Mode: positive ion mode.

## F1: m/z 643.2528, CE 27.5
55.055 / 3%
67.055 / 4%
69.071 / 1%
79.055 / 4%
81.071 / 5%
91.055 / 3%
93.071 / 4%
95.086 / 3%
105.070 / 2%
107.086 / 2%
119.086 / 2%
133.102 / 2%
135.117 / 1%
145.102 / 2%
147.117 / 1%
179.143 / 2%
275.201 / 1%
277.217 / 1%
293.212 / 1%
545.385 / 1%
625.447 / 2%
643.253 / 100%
Small ions: 147.117 C11H15+, 145.102 C11H13+, 135.117 C10H15+, 133.102 C10H13+, 119.086 C9H11+, 107.086 C8H11+, 105.070 C8H9+, 95.086 C7H11+, 93.071 C7H9+, 91.055 C7H7+.

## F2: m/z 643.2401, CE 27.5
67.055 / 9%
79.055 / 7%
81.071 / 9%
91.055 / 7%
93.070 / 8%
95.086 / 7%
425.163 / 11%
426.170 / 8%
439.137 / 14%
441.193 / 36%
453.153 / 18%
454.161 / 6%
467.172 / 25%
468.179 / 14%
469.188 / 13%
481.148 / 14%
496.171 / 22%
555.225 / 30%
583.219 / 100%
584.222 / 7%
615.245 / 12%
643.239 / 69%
Tentative composition C34H35N4O9+. Estimated probability 0.81.
Peak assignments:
m/z 67.055 C5H7+
m/z 79.055 C6H7+
m/z 81.071 C6H9+
m/z 91.055 C7H7+
m/z 93.070 C7H9+
m/z 95.086 C7H11+
m/z 425.163 C25H21N4O3+
m/z 453.153 C23H23N3O7+•
m/z 481.148 C24H23N3O8+•
m/z 555.225 C31H31N4O6+ (C3H4O3 lost)
m/z 583.219 C32H31N4O7+ (C2H4O2 lost)
m/z 615.245 C33H35N4O8+ (CO lost)
m/z 643.239 precursor

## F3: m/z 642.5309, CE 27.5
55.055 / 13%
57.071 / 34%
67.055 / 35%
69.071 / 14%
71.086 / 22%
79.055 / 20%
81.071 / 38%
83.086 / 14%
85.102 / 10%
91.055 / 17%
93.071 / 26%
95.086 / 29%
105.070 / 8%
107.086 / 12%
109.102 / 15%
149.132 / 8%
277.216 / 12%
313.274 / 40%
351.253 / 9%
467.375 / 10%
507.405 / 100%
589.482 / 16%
Tentative formulas, best first: C37H72NO7+, score 0.65. Assuming C37H72NO7+: fragments: 467.375 C28H51O5+, 313.274 C19H37O3+, 149.132 C11H17+, 109.102 C8H13+, 107.086 C8H11+, 105.070 C8H9+, 95.086 C7H11+, 93.071 C7H9+, 91.055 C7H7+, 85.102 C6H13+, 83.086 C6H11+, 81.071 C6H9+, 79.055 C6H7+, 71.086 C5H11+, 69.071 C5H9+, 67.055 C5H7+, 57.071 C4H9+, 55.055 C4H7+.

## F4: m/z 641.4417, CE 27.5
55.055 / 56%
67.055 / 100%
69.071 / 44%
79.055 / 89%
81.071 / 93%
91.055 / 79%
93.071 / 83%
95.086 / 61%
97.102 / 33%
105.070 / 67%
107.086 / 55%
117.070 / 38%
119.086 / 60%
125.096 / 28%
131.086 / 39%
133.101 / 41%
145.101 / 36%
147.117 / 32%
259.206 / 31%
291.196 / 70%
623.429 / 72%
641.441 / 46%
Small ions: 147.117 C11H15+, 145.101 C11H13+, 133.101 C10H13+, 131.086 C10H11+, 125.096 C8H13O+, 119.086 C9H11+, 117.070 C9H9+, 107.086 C8H11+, 105.070 C8H9+, 97.102 C7H13+, 95.086 C7H11+, 93.071 C7H9+, 91.055 C7H7+, 81.071 C6H9+.

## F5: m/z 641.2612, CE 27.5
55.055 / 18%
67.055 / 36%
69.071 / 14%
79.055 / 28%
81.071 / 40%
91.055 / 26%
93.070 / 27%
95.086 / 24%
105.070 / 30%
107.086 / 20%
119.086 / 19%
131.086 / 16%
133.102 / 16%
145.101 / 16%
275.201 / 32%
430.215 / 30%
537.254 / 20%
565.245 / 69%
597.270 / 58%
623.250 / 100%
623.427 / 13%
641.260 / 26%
Tentative formulas, best first: C34H41O12+, score 0.63. If right, neutral C34H40O12, [M+H]+. Assuming C34H41O12+: fragments: 623.250 C34H39O11+, 597.270 C33H41O10+, 565.245 C32H37O9+, 275.201 C18H27O2+, 145.101 C11H13+, 133.102 C10H13+, 131.086 C10H11+, 119.086 C9H11+, 107.086 C8H11+, 105.070 C8H9+, 95.086 C7H11+, 93.070 C7H9+, 91.055 C7H7+, 81.071 C6H9+, 79.055 C6H7+, 69.071 C5H9+, 67.055 C5H7+, 55.055 C4H7+.

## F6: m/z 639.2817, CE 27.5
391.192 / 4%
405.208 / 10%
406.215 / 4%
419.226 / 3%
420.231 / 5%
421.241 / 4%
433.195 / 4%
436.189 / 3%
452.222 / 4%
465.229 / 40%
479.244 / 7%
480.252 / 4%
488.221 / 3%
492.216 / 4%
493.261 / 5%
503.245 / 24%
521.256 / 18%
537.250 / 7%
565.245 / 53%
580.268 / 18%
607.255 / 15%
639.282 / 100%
Tentative composition C36H39N4O7+. Estimated probability 0.61.
Peak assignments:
m/z 421.241 C28H29N4+
m/z 436.189 C24H26N3O5+
m/z 479.244 C29H35O6+ (C7H4N4O lost)
m/z 488.221 C28H30N3O5+ (C8H9NO2 lost)
m/z 537.250 C32H33N4O4+ (C4H6O3 lost)
m/z 565.245 C33H33N4O5+ (C3H6O2 lost)
m/z 607.255 C35H35N4O6+ (CH4O lost)
m/z 639.282 precursor

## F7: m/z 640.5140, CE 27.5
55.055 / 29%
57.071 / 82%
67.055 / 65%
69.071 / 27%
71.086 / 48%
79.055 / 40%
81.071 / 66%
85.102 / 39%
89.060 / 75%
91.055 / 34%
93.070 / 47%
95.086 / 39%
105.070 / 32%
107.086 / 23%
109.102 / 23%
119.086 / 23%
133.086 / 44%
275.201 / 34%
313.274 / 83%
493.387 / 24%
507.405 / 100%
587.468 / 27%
C37H70NO7+; most likely C37H66O7 as [M+NH4]+. No structure assigned. Estimated probability 0.73.
Peak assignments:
m/z 55.055 C4H7+
m/z 57.071 C4H9+
m/z 67.055 C5H7+
m/z 69.071 C5H9+
m/z 71.086 C5H11+
m/z 79.055 C6H7+
m/z 81.071 C6H9+
m/z 85.102 C6H13+
m/z 91.055 C7H7+
m/z 93.070 C7H9+
m/z 95.086 C7H11+
m/z 105.070 C8H9+
m/z 107.086 C8H11+
m/z 109.102 C8H13+
m/z 119.086 C9H11+
m/z 275.201 C18H27O2+
m/z 507.405 C31H55O5+ (C6H15NO2 lost)
m/z 587.468 C37H63O5+ (2 H2O + NH3 lost)

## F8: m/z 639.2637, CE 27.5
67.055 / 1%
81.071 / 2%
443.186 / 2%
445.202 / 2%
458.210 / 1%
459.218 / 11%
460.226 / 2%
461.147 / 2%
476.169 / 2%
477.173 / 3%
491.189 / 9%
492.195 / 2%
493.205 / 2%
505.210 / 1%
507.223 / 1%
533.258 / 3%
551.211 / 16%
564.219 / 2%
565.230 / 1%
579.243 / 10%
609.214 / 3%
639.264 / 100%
Mass differences fit C2H4O2 to 579.243. Small ions: 81.071 C6H9+, 67.055 C5H7+.

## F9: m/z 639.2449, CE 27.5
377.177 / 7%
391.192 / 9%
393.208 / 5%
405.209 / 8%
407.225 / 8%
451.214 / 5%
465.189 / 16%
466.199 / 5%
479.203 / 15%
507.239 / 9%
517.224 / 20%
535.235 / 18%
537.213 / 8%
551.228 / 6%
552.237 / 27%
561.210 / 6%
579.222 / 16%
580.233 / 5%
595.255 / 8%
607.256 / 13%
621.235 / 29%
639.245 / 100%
C35H35N4O8+; most likely C35H34N4O8 as [M+H]+. No structure assigned. Class: Tetrapyrroles and derivatives. Estimated probability 0.88.
Peak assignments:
m/z 377.177 C25H21N4+
m/z 405.209 C27H25N4+
m/z 407.225 C27H27N4+
m/z 466.199 C25H28N3O6+ (C10H7NO2 lost)
m/z 537.213 C28H31N3O8+•
m/z 580.233 C33H32N4O6+•
m/z 595.255 C34H35N4O6+ (CO2 lost)
m/z 621.235 C35H33N4O7+ (H2O lost)
m/z 639.245 precursor

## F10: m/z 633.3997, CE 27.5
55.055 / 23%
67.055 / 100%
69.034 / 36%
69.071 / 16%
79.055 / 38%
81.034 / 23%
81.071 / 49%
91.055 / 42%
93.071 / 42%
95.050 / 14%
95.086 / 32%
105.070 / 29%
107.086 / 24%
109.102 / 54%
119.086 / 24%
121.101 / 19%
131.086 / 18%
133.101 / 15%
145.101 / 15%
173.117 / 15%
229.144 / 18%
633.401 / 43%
Small ions: 173.117 C9H17O3+, 145.101 C11H13+, 133.101 C10H13+, 131.086 C10H11+, 121.101 C9H13+, 119.086 C9H11+, 109.102 C8H13+, 107.086 C8H11+, 105.070 C8H9+, 95.086 C7H11+, 95.050 C6H7O+, 93.071 C7H9+, 91.055 C7H7+, 81.071 C6H9+.

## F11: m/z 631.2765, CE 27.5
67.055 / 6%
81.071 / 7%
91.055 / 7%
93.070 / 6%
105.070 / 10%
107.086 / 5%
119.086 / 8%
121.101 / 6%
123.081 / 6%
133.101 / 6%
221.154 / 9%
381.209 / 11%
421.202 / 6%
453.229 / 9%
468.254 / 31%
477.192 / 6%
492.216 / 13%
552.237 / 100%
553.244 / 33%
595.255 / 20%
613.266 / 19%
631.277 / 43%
Small ions: 133.101 C10H13+, 123.081 C8H11O+, 121.101 C9H13+, 119.086 C9H11+, 107.086 C8H11+, 105.070 C8H9+, 93.070 C7H9+, 91.055 C7H7+. Tentative formulas, best first: C34H39N4O8+, score 0.29; C28H48NaO12S+, score 0.27.

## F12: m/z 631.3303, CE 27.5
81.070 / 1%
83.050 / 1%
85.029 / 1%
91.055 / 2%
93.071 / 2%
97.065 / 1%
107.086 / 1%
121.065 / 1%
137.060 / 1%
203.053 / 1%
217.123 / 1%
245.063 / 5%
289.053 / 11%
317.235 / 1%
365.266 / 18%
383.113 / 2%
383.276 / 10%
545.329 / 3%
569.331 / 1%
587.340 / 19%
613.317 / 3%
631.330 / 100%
C29H52NaO13+; most likely C29H52O13 as [M+Na]+. No structure assigned. Estimated probability 0.71.
Peak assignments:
m/z 81.070 C6H9+
m/z 83.050 C5H7O+
m/z 85.029 C4H5O2+
m/z 91.055 C7H7+
m/z 93.071 C7H9+
m/z 97.065 C6H9O+
m/z 107.086 C8H11+
m/z 121.065 C8H9O+
m/z 137.060 C8H9O2+
m/z 203.053 C6H12NaO6+
m/z 217.123 C14H17O2+
m/z 245.063 C8H14NaO7+
m/z 289.053 C9H14NaO9+
m/z 365.266 C20H38NaO4+
m/z 569.331 C28H50NaO10+ (CH2O3 lost)
m/z 631.330 precursor

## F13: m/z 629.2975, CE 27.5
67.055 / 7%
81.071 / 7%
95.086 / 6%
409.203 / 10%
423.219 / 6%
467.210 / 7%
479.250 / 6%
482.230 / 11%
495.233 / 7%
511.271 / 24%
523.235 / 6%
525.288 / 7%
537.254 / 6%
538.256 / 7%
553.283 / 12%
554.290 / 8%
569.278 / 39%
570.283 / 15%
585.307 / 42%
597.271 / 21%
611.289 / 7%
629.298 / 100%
Tentative composition C35H41N4O7+. Estimated probability 0.50.
Peak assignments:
m/z 67.055 C5H7+
m/z 81.071 C6H9+
m/z 95.086 C7H11+
m/z 423.219 C27H27N4O+
m/z 482.230 C26H32N3O6+ (C9H9NO lost)
m/z 495.233 C34H29N3O+•
m/z 523.235 C31H31N4O4+ (C4H10O3 lost)
m/z 537.254 C34H35NO5+•
m/z 538.256 C29H36N3O7+ (C6H5N lost)
m/z 553.283 C33H37N4O4+ (C2H4O3 lost)
m/z 554.290 C33H38N4O4+•
m/z 569.278 C33H37N4O5+ (C2H4O2 lost)
m/z 585.307 C34H41N4O5+ (CO2 lost)
m/z 597.271 C34H37N4O6+ (CH4O lost)
m/z 611.289 C35H39N4O6+ (H2O lost)
m/z 629.298 precursor
Candidates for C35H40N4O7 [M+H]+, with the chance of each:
COC(=O)CCC1c2nc(cc3[nH]c(cc4nc(cc5[nH]c(c2C(=O)C(=O)OC)c(C(=O)OC)c5C)C(C)C4C)c(C)c3C)C1C (0.15)
none of these (0.85)

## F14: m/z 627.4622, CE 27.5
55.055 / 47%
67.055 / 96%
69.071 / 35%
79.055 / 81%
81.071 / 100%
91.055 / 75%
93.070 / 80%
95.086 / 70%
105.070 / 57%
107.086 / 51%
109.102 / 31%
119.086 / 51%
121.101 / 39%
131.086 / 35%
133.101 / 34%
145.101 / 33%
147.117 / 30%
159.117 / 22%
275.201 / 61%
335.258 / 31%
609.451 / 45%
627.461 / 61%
Tentative composition C39H63O6+.
Peak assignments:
m/z 55.055 C4H7+
m/z 67.055 C5H7+
m/z 69.071 C5H9+
m/z 79.055 C6H7+
m/z 81.071 C6H9+
m/z 91.055 C7H7+
m/z 93.070 C7H9+
m/z 95.086 C7H11+
m/z 105.070 C8H9+
m/z 107.086 C8H11+
m/z 109.102 C8H13+
m/z 119.086 C9H11+
m/z 121.101 C9H13+
m/z 131.086 C10H11+
m/z 133.101 C10H13+
m/z 145.101 C11H13+
m/z 147.117 C11H15+
m/z 159.117 C12H15+
m/z 275.201 C18H27O2+
m/z 609.451 C39H61O5+ (H2O lost)
m/z 627.461 precursor

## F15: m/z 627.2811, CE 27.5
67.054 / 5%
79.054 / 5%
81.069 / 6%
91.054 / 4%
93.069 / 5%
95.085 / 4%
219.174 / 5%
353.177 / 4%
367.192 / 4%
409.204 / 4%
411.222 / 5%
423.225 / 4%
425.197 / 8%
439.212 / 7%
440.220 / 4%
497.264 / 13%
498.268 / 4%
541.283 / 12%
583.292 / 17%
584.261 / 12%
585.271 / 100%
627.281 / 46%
Mass differences fit C2H2O to 585.271, CO2 to 583.292, C3H2O3 to 541.283.

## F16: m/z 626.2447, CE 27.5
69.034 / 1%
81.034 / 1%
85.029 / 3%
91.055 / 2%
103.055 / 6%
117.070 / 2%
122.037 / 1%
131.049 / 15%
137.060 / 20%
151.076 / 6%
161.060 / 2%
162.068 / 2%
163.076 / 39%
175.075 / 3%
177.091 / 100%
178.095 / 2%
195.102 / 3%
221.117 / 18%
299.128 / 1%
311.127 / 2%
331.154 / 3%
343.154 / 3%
C29H40NO14+; most likely C29H36O14 as [M+NH4]+. No structure assigned. Estimated probability 0.89.
Peak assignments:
m/z 103.055 C8H7+
m/z 131.049 C9H7O+
m/z 137.060 C8H9O2+
m/z 151.076 C9H11O2+
m/z 163.076 C10H11O2+
m/z 177.091 C11H13O2+
m/z 221.117 C13H17O3+
Candidates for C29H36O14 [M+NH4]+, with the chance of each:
COc1cc(C2Oc3c(OC)cc(CCCO)cc3C2COC2OC(COC(=O)CC(=O)O)C(O)C(O)C2O)ccc1O (in silico) (0.19)
none of these (0.81)

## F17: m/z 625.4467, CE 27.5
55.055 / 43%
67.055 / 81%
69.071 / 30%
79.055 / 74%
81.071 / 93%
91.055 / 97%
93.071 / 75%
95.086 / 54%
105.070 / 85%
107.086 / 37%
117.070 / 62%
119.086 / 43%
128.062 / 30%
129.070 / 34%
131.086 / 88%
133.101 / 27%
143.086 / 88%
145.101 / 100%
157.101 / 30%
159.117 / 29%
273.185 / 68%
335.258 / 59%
Tentative composition C39H61O6+. Estimated probability 0.81.
Peak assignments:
m/z 55.055 C4H7+
m/z 67.055 C5H7+
m/z 69.071 C5H9+
m/z 79.055 C6H7+
m/z 81.071 C6H9+
m/z 91.055 C7H7+
m/z 93.071 C7H9+
m/z 95.086 C7H11+
m/z 105.070 C8H9+
m/z 107.086 C8H11+
m/z 117.070 C9H9+
m/z 119.086 C9H11+
m/z 128.062 C10H8+•
m/z 129.070 C10H9+
m/z 131.086 C10H11+
m/z 133.101 C10H13+
m/z 143.086 C11H11+
m/z 145.101 C11H13+
m/z 157.101 C12H13+
m/z 159.117 C12H15+
m/z 273.185 C18H25O2+
m/z 335.258 C21H35O3+

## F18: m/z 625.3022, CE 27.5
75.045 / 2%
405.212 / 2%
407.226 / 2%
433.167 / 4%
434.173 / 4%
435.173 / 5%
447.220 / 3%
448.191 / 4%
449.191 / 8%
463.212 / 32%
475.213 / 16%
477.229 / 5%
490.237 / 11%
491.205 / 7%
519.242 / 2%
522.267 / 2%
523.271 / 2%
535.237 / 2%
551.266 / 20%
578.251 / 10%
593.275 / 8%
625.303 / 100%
C36H41N4O6+; most likely C36H40N4O6 as [M+H]+. No structure assigned. Class: Tetrapyrroles and derivatives. Estimated probability 0.89.
Peak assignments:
m/z 75.045 C3H7O2+
m/z 447.220 C29H27N4O+ (C7H14O5 lost)
m/z 449.191 C34H25O+ (C2H16N4O5 lost)
m/z 463.212 C28H31O6+ (C8H10N4 lost)
m/z 475.213 C29H31O6+ (C7H10N4 lost)
m/z 491.205 C27H29N3O6+•
m/z 523.271 C32H35N4O3+ (C4H6O3 lost)
m/z 551.266 C33H35N4O4+ (C3H6O2 lost)
m/z 625.303 precursor
Candidates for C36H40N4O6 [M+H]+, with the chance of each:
CCC1c2cc3[nH]c4c(c3C)C(=O)C(C(=O)OC)c4c3nc(cc4[nH]c(cc(n2)C1C)c(C(C)=O)c4C)C(C)C3CCC(=O)OC (0.27)
COC(=O)CCc1c2[nH]c(c1C)C=c1[nH]c(c(C)c1C(C)=O)=Cc1[nH]c(c(C)c1C(C)=O)C=c1[nH]c(c(CCC(=O)OC)c1C)=C2 (0.14)
COC(=O)CCC1=C(C)c2cc3[nH]c(cc3C)cc3[nH]c(cc4nc(cc1n2)C(CCC(=O)OC)=C4C)c(CCC(=O)OC)c3C (0.11)
none of these (0.48)

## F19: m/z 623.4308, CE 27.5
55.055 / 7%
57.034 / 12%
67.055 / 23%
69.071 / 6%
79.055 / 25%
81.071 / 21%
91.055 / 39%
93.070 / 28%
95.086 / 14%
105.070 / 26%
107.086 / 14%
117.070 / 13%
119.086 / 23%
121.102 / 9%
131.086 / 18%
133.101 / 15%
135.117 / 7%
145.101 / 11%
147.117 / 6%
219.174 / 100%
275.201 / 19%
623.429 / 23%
Tentative formulas, best first: C39H59O6+, score 0.68. If right, neutral C39H58O6, [M+H]+. Assuming C39H59O6+: fragment formulas: 275.201 C18H27O2+, 219.174 C15H23O+, 147.117 C11H15+, 145.101 C11H13+, 135.117 C10H15+, 133.101 C10H13+, 131.086 C10H11+, 121.102 C9H13+, 119.086 C9H11+, 117.070 C9H9+, 107.086 C8H11+, 105.070 C8H9+, 95.086 C7H11+, 93.070 C7H9+, 91.055 C7H7+, 81.071 C6H9+, 79.055 C6H7+, 69.071 C5H9+, 67.055 C5H7+, 57.034 C3H5O+, 55.055 C4H7+.

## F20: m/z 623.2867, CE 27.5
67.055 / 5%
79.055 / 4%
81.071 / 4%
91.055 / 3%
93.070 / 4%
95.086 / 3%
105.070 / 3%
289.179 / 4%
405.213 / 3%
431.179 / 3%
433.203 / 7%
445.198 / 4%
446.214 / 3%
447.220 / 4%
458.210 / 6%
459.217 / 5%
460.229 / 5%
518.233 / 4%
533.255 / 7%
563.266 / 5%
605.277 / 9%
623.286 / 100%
Tentative composition C36H39N4O6+. Estimated probability 0.63.
Peak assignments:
m/z 67.055 C5H7+
m/z 79.055 C6H7+
m/z 81.071 C6H9+
m/z 91.055 C7H7+
m/z 93.070 C7H9+
m/z 95.086 C7H11+
m/z 105.070 C8H9+
m/z 289.179 C16H23N3O2+•
m/z 431.179 C34H23+ (C2H16N4O6 lost)
m/z 446.214 C31H28NO2+ (C5H11N3O4 lost)
m/z 447.220 C29H27N4O+ (C7H12O5 lost)
m/z 459.217 C29H31O5+ (C7H8N4O lost)
m/z 460.229 C32H30NO2+ (C4H9N3O4 lost)
m/z 533.255 C33H33N4O3+ (C3H6O3 lost)
m/z 563.266 C34H35N4O4+ (C2H4O2 lost)
m/z 605.277 C36H37N4O5+ (H2O lost)
m/z 623.286 precursor

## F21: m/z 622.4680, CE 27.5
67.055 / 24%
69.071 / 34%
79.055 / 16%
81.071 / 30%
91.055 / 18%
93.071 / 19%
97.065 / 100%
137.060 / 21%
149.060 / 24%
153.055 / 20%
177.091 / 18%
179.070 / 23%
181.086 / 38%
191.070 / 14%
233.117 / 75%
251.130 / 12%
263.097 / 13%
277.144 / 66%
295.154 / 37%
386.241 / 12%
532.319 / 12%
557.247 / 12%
Tentative composition C36H64NO7+. Estimated probability 0.59.
Peak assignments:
m/z 67.055 C5H7+
m/z 69.071 C5H9+
m/z 79.055 C6H7+
m/z 81.071 C6H9+
m/z 91.055 C7H7+
m/z 93.071 C7H9+
m/z 97.065 C6H9O+
m/z 137.060 C8H9O2+
m/z 149.060 C9H9O2+
m/z 153.055 C8H9O3+
m/z 177.091 C11H13O2+
m/z 179.070 C10H11O3+
m/z 181.086 C10H13O3+
m/z 191.070 C11H11O3+
m/z 277.144 C16H21O4+
m/z 295.154 C16H23O5+

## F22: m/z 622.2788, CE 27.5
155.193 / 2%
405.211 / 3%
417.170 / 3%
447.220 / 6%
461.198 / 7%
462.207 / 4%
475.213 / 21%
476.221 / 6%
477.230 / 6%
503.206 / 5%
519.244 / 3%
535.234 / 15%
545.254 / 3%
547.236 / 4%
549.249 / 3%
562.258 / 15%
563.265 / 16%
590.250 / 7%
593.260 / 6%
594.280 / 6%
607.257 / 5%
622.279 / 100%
Mass differences fit C2H4O2 to 562.258, C6H10O4 to 476.221.

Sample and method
Organism listed for the study: Helianthus annuus
Mass spectrometer: Q Exactive
Dataset: Reference metabolome of Helianthus annuus, several tissues, redundant spectra removed
